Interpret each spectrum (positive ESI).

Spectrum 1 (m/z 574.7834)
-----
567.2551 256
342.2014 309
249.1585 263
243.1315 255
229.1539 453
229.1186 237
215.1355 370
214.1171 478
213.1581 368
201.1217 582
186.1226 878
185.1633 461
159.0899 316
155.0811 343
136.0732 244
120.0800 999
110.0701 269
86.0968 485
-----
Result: By mass alone: 159.0899 C10H11N2+, 110.0701 C5H8N3+, 86.0968 C5H12N+. Observed at 211 s.

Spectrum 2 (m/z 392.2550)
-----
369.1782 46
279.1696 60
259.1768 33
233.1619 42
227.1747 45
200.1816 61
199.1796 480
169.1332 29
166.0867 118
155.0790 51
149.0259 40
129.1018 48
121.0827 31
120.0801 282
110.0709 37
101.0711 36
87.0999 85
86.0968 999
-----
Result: Tentatively Leu-Ile-Phe, CCC(C)C(NC(=O)C(N)CC(C)C)C(=O)NC(Cc1ccccc1)C(=O)O or a related isomer (C21H33N3O4, [M+H]+). Likely class: Polypeptides. Observed at 222 s.
Assigned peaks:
- 279.1696 C15H23N2O3+
- 233.1619 C14H21N2O+
- 227.1747 C12H23N2O2+
- 199.1796 C11H23N2O+
- 129.1018 C6H13N2O+
- 86.0968 C5H12N+
Chance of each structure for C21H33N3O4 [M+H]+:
- Leu-Leu-Phe, CC(C)CC(N)C(=O)NC(CC(C)C)C(=O)NC(Cc1ccccc1)C(=O)O, p=0.14
- Ile-Leu-Phe, CCC(C)C(N)C(=O)NC(CC(C)C)C(=O)NC(Cc1ccccc1)C(=O)O, p=0.05
- Ile-Ile-Phe, CCC(C)C(N)C(=O)NC(C(=O)NC(Cc1ccccc1)C(=O)O)C(C)CC, p=0.04
- Leu-Ile-Phe, CCC(C)C(NC(=O)C(N)CC(C)C)C(=O)NC(Cc1ccccc1)C(=O)O, p=0.03
- not listed, p=0.74

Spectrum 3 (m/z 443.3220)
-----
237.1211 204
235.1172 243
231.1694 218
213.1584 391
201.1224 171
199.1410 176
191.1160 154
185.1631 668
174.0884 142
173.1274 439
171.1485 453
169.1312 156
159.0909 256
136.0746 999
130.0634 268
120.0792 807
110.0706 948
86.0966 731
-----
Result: Best ion formula, uncertain: C22H43N4O5+. Observed at 213 s.
Assigned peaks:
- 237.1211 C12H17N2O3+
- 235.1172 C11H15N4O2+
- 231.1694 C11H23N2O3+
- 213.1584 C11H21N2O2+
- 201.1224 C9H17N2O3+
- 191.1160 C11H15N2O+
- 185.1631 C10H21N2O+
- 173.1274 C8H17N2O2+
- 171.1485 C9H19N2O+
- 169.1312 C9H17N2O+
- 159.0909 C10H11N2+
- 136.0746 C8H10NO+
- 130.0634 C9H8N+
- 110.0706 C5H8N3+
- 86.0966 C5H12N+

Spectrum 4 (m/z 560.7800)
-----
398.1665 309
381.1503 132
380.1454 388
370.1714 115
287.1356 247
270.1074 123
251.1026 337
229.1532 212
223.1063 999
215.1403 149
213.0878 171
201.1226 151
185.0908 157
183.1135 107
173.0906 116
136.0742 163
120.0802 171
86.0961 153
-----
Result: By mass alone: 173.0906 C7H13N2O3+, 86.0961 C5H12N+. Observed at 224 s.

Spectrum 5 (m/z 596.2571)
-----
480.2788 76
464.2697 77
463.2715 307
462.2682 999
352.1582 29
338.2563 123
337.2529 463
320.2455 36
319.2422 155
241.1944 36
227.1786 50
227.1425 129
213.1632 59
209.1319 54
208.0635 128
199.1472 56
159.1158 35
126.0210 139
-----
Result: Tentatively 3-Sulfocholyltaurine, CC(CCC(=O)NCCS(=O)(=O)O)C1CCC2C3C(O)CC4CC(OS(=O)(=O)O)CCC4(C)C3CC(O)C12C or a related isomer (C26H45NO10S2, [M+H]+). Likely class: Steroids and steroid derivatives. Observed at 230 s.
Assigned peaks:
- 337.2529 C21H37OS+
- 319.2422 C21H35S+
- 227.1786 C17H23+
- 227.1425 C16H19O+
- 213.1632 C16H21+
- 209.1319 C16H17+
- 208.0635 C7H14NO4S+
- 199.1472 C15H19+
- 126.0210 C2H8NO3S+
Chance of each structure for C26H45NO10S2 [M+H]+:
- 3-Sulfocholyltaurine, CC(CCC(=O)NCCS(=O)(=O)O)C1CCC2C3C(O)CC4CC(OS(=O)(=O)O)CCC4(C)C3CC(O)C12C, p=0.40
- CC(CCC(=O)NCCS(=O)(=O)O)C1CCC2C3C(OS(=O)(=O)O)CC4CC(O)CCC4(C)C3CC(O)C12C, p=0.13
- CC(CCC(=O)NCCS(=O)(=O)O)C1CCC2C3C(OS(=O)(=O)O)C(O)C4CC(O)CCC4(C)C3CCC12C, p=0.06
- not listed, p=0.41

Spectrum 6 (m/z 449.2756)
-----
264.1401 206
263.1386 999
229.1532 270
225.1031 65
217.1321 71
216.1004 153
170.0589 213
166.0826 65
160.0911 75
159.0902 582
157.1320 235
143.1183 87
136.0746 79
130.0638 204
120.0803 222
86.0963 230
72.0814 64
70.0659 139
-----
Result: Likely formula C23H36N4O5 ([M+H]+, ion C23H37N4O5+). A better scan would help confirm this. Observed at 215 s.
Assigned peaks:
- 263.1386 C14H19N2O3+
- 229.1532 C11H21N2O3+
- 217.1321 C13H17N2O+
- 216.1004 C13H14NO2+
- 170.0589 C11H8NO+
- 159.0902 C10H11N2+
- 157.1320 C8H17N2O+
- 136.0746 C8H10NO+
- 130.0638 C9H8N+
- 86.0963 C5H12N+
- 72.0814 C4H10N+

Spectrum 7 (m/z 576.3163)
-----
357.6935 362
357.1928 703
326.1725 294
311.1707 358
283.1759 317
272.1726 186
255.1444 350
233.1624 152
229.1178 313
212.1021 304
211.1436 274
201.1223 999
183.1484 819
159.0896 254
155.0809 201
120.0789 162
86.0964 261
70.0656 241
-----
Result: By mass alone: 86.0964 C5H12N+, 70.0656 C4H8N+. Observed at 218 s.

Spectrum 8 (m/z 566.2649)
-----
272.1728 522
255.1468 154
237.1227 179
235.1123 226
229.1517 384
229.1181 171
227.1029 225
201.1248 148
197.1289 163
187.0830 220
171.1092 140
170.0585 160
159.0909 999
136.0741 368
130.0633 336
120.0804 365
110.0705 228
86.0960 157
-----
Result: By mass alone: 86.0960 C5H12N+. Observed at 212 s.

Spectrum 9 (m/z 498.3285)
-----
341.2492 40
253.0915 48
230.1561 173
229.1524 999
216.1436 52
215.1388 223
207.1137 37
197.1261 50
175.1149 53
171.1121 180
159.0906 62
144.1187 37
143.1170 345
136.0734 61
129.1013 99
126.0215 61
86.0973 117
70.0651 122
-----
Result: Likely formula C24H43N5O6 ([M+H]+, ion C24H44N5O6+). Observed at 219 s.
Assigned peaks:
- 253.0915 C10H13N4O4+
- 229.1524 C11H21N2O3+
- 215.1388 C10H19N2O3+
- 197.1261 C10H17N2O2+
- 171.1121 C8H15N2O2+
- 159.0906 C10H11N2+
- 143.1170 C7H15N2O+
- 129.1013 C6H13N2O+
- 70.0651 C4H8N+

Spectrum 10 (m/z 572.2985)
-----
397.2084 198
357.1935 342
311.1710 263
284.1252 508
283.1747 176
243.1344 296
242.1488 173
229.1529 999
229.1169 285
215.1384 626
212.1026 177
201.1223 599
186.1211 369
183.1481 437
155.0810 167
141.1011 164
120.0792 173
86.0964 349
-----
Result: By mass alone: 86.0964 C5H12N+. Observed at 219 s.

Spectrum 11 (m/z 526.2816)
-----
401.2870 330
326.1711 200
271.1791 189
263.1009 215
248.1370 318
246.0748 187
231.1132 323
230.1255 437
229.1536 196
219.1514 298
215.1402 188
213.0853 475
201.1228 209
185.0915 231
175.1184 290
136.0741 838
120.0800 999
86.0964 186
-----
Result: By mass alone: 86.0964 C5H12N+. Observed at 215 s.

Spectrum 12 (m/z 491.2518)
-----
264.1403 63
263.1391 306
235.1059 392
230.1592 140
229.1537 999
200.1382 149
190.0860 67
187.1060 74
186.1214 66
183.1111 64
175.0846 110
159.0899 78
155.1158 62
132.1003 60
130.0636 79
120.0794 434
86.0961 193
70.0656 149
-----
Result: Likely formula C24H34N4O7 ([M+H]+, ion C24H35N4O7+). Observed at 214 s.
Assigned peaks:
- 263.1391 C17H17N3+•
- 235.1059 C12H15N2O3+
- 229.1537 C11H21N2O3+
- 200.1382 C9H18N3O2+
- 190.0860 C11H12NO2+
- 187.1060 C8H15N2O3+
- 186.1214 C8H16N3O2+
- 183.1111 C9H15N2O2+
- 175.0846 C10H11N2O+
- 159.0899 C10H11N2+
- 155.1158 C8H15N2O+
- 132.1003 C6H14NO2+
- 130.0636 C9H8N+
- 86.0961 C5H12N+
- 70.0656 C4H8N+
Chance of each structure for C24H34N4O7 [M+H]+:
- CCC(C)C(NC(=O)C1CCCN1C(=O)C(Cc1ccccc1)NC(=O)C(N)CC(=O)O)C(=O)O (in silico), p=0.15
- CC(C)CC(NC(=O)C1CCCN1C(=O)C(Cc1ccccc1)NC(=O)C(N)CC(=O)O)C(=O)O (in silico), p=0.06
- not listed, p=0.79

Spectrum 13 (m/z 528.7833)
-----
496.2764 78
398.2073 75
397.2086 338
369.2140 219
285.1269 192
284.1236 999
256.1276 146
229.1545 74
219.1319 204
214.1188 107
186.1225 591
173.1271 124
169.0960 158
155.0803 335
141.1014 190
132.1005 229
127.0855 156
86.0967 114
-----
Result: By mass alone: 86.0967 C5H12N+. Observed at 225 s.

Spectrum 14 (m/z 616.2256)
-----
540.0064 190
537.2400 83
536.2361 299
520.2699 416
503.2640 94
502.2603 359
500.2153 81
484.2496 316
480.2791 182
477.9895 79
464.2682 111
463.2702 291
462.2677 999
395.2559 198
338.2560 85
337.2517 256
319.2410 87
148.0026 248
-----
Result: Best ion formula, uncertain: C26H43NNaO10S2+. A better scan would help confirm this. Observed at 228 s.
Assigned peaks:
- 536.2361 C26H41NaO8S+•
- 520.2699 C26H43NNaO6S+
- 480.2791 C22H42NO10+
- 464.2682 C24H41NaO7+•
- 462.2677 C22H40NO9+

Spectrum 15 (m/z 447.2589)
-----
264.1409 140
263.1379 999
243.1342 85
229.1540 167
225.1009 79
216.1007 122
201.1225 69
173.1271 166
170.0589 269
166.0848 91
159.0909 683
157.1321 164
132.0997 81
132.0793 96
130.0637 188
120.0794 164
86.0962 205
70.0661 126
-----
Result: Best ion formula, uncertain: C23H35N4O5+. Observed at 215 s.
Assigned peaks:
- 263.1379 C14H19N2O3+
- 229.1540 C11H21N2O3+
- 225.1009 C14H13N2O+
- 216.1007 C13H14NO2+
- 201.1225 C9H17N2O3+
- 173.1271 C8H17N2O2+
- 170.0589 C11H8NO+
- 166.0848 C9H12NO2+
- 159.0909 C10H11N2+
- 157.1321 C8H17N2O+
- 132.0793 C9H10N+
- 130.0637 C9H8N+
- 86.0962 C5H12N+

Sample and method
Organism or sample type: Mus musculus
Mass spectrometer: impact
Method: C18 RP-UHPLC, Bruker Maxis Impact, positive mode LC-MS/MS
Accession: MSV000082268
